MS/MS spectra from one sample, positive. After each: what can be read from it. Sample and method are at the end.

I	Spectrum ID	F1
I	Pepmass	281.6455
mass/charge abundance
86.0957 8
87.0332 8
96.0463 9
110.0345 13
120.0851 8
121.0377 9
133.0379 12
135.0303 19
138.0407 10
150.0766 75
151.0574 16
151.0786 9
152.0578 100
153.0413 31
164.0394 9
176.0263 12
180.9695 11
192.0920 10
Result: No confident formula. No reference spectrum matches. Retention 0.4 min.

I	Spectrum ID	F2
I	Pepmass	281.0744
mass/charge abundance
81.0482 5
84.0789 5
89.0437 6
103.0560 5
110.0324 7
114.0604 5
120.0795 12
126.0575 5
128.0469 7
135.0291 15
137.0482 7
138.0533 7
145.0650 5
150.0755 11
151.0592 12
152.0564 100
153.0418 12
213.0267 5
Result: Best ion formula, uncertain: C10H14N2NaO6+. Another ion of the same compound would help confirm this. Confidence 0.72. Retention 0.5 min.
Annotated peaks: 120.0795 C8H10N+ | 128.0469 C7H7NNa+ | 135.0291 C4H7O5+ | 145.0650 C10H9O+ | 150.0755 C5H12NO4+ | 151.0592 C5H11O5+ | 152.0564 C4H10NO5+

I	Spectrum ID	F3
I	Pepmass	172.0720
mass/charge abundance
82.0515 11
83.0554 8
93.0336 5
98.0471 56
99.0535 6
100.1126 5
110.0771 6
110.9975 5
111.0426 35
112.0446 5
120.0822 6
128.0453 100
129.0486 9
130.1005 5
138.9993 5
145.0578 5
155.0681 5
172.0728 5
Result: Best ion formula, uncertain: C6H10N3O3+. May be an in-source fragment. Confidence 0.68. Retention 0.8 min.
Annotated peaks: 128.0453 C4H6N3O2+ loss of C2H4O | 172.0728 C6H10N3O3+ precursor

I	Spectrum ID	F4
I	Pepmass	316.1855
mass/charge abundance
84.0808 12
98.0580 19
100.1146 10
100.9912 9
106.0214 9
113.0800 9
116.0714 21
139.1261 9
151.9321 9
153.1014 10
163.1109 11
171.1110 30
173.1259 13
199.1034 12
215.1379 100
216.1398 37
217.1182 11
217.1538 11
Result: Best ion formula, uncertain: C14H26N3O5+. Confidence 0.56. Retention 0.8 min.
Annotated peaks: 84.0808 C5H10N+ | 116.0714 C5H10NO2+ | 153.1014 C8H13N2O+ | 163.1109 C11H15O+ | 171.1110 C8H15N2O2+ | 215.1379 C10H19N2O3+ | 217.1182 C9H17N2O4+ loss of C5H9NO | 217.1538 C10H21N2O3+ loss of C4H5NO2
Possible structures for C14H25N3O5 [M+H]+ (probability): Thr-Val-Pro, CC(C)C(NC(=O)C(N)C(C)O)C(=O)N1CCCC1C(=O)O 8% | CNC(CO)C(=O)N1CCCC1C(=O)NC(C(=O)O)C(C)C (in silico) 3% | none of these 89%

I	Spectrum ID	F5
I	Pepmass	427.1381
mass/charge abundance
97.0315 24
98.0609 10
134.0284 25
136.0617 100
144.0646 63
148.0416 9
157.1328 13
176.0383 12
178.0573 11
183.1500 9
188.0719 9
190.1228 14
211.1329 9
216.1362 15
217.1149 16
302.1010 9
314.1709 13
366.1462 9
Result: C16H23N6O6S+; most likely C16H22N6O6S as [M+H]+. No structure assigned. This scan alone may not settle the call. Confidence 0.71. Retention 1.2 min.
Annotated peaks: 98.0609 C5H8NO+ | 136.0617 C5H6N5+ | 144.0646 C6H10NO3+ | 148.0416 C5H10NO2S+ | 157.1328 C8H17N2O+ | 176.0383 C6H10NO3S+ | 183.1500 C10H19N2O+ | 190.1228 C12H16NO+
Possible structures for C16H22N6O6S [M+H]+ (probability): CC(=O)NC(CCSCC1OC(n2cnc3c(N)ncnc32)C(O)C1O)C(=O)O (in silico) 8% | CC(=O)N(CC1OC(n2cnc3c(N)ncnc32)C(O)C1O)C(CCS)C(=O)O 3% | none of these 89%

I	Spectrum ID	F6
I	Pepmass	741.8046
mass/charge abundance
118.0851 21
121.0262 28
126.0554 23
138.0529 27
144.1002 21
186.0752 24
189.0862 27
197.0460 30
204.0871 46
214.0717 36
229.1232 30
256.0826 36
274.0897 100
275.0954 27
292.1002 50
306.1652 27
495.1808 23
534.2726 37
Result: By mass alone: 118.0851 C5H12NO2+. No confident formula. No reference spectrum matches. Retention 1.3 min.

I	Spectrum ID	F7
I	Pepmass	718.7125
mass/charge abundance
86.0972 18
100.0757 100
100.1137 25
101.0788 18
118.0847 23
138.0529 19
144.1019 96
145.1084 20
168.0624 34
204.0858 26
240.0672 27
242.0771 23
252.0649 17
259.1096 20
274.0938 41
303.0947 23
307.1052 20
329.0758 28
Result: By mass alone: 118.0847 C5H12NO2+, 86.0972 C5H12N+. Commonly read as 86.0972 (leucine or isoleucine immonium), though other structures fit. No confident formula. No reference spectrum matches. Retention 1.7 min.

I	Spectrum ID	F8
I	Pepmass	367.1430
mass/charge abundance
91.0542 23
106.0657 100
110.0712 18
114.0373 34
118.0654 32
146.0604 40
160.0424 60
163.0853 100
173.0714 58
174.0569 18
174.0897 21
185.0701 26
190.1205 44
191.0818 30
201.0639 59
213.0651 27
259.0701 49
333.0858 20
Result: Best ion formula, uncertain: C16H23N4O4S+. Confidence 0.58. Retention 1.7 min.
Annotated peaks: 91.0542 C7H7+ | 106.0657 C7H8N+ | 110.0712 C5H8N3+ | 114.0373 C5H8NS+ | 118.0654 C8H8N+ | 146.0604 C9H8NO+ | 160.0424 C6H10NO2S+ | 163.0853 C9H11N2O+ | 173.0714 C10H9N2O+ | 191.0818 C10H11N2O2+ | 259.0701 C13H11N2O4+
Possible structures (probability): Ampicillin, CC1(C)SC2C(NC(=O)C(N)c3ccccc3)C(=O)N2C1C(=O)O as [M+NH4]+ 22% | CC1(C)SC(C(NC(=O)C(N)c2ccccc2)C(N)=O)NC1C(=O)O as [M+H]+ (in silico) 8% | none of these 70%

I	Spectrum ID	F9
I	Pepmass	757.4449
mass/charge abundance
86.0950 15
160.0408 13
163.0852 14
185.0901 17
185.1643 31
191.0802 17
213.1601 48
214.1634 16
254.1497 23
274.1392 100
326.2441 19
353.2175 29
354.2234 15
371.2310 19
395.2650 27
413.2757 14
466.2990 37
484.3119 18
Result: By mass alone: 86.0950 C5H12N+. No confident formula. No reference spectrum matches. Retention 1.9 min.

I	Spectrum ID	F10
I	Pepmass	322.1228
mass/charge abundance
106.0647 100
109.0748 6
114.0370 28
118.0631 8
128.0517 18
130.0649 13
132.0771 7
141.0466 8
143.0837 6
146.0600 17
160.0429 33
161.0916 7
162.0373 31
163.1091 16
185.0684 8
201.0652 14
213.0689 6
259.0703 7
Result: C15H20N3O3S+; most likely C15H19N3O3S as [M+H]+. No structure assigned. Confidence 0.86. Retention 1.9 min.
Annotated peaks: 106.0647 C7H8N+ | 109.0748 C6H9N2+ | 114.0370 C5H8NS+ | 128.0517 C6H10NS+ | 130.0649 C9H8N+ | 132.0771 C4H10N3O2+ | 141.0466 C6H9N2S+ | 146.0600 C9H8NO+ | 160.0429 C6H10NO2S+ | 161.0916 C6H13N2O3+ | 162.0373 C9H8NS+ | 201.0652 C11H9N2O2+ | 213.0689 C9H13N2O2S+

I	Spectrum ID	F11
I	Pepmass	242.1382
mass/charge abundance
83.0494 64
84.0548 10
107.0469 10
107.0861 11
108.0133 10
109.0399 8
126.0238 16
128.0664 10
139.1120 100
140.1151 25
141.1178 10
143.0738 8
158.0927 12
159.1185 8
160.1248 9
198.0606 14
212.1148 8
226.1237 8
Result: Best ion formula, uncertain: C12H20NO4+. Confidence 0.86. Retention 2.1 min.
Annotated peaks: 83.0494 C5H7O+ | 107.0861 C8H11+ | 139.1120 C9H15O+

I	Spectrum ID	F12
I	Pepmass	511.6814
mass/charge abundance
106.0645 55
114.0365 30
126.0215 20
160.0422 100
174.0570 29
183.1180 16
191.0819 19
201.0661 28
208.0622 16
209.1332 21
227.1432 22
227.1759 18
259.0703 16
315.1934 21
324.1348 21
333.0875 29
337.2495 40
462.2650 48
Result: No confident formula. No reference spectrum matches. Retention 2.2 min.

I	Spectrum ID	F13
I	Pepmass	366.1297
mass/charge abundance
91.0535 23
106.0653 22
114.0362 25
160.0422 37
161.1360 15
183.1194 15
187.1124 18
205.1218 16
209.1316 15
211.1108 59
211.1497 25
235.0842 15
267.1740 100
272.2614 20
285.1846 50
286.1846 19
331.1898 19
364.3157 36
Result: By mass alone: 106.0653 C7H8N+. Tentative formulas, best first: C17H24N3O2S2+ 0.10. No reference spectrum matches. Retention 2.3 min.

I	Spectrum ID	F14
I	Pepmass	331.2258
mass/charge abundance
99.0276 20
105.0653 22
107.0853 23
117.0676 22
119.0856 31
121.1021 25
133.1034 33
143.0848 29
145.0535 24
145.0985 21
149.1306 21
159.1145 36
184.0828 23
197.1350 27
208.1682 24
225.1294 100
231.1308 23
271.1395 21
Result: C21H31O3+; most likely C21H30O3 as [M+H]+. No structure assigned. Some main peaks are unassigned, so the spectrum may be mixed. Retention 2.3 min.

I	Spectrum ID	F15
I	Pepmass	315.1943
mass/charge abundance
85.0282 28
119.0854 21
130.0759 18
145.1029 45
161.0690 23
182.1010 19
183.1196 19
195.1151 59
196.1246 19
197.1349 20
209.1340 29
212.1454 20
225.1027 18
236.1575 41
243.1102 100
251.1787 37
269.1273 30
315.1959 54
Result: Ion formula C20H27O3+; adduct and structure open. Some main peaks are unassigned, so the spectrum may be mixed. Retention 2.4 min.

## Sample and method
Organism: Mus musculus
Instrument: impact
Study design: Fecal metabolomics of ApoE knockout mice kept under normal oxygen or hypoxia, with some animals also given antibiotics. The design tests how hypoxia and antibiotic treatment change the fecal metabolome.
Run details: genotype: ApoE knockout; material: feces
Dataset: ApoE-Knockout Mice Hypoxia Antibiotics
Accession: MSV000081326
